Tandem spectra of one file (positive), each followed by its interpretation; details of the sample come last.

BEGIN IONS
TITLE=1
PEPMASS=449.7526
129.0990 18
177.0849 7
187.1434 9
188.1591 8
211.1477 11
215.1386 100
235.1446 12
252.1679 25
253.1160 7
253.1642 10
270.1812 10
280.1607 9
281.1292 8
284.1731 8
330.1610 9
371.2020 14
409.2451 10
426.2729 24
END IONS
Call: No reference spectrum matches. Formula: undetermined. Elutes at 185 s.

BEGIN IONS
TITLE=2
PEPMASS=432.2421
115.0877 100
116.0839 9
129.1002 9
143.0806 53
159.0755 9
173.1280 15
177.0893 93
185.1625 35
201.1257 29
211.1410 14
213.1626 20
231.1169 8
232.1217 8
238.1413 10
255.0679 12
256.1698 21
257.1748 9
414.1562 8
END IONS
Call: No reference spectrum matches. Formula: undetermined. By mass alone: 115.0877 C5H11N2O+. Elutes at 185 s.

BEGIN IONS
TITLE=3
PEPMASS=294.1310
119.0887 6
130.0480 3
137.0465 11
137.0894 2
147.0804 100 C10H11O+
148.0599 2
148.0827 14
184.0757 5 C12H10NO+
END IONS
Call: Tentative composition C15H20NO5+. Elutes at 238 s.

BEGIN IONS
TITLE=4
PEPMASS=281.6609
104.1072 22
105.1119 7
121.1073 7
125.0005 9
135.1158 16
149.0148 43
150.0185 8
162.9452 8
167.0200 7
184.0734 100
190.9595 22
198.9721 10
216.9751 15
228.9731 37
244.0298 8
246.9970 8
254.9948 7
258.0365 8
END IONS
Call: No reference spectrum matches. Formula: undetermined. Elutes at 388 s.

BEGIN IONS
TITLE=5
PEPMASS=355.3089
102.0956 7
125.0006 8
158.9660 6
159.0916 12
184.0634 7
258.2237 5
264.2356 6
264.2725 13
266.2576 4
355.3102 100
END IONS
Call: Tentative composition C22H40N2Na+. This ion alone may not settle the call. Elutes at 521 s.

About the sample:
Source given for the study: animalia
Mass spectrometer: maXis
Preparation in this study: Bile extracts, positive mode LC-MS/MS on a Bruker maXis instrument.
Material: bile
Method: positive mode LC-MS/MS, maXis
Project: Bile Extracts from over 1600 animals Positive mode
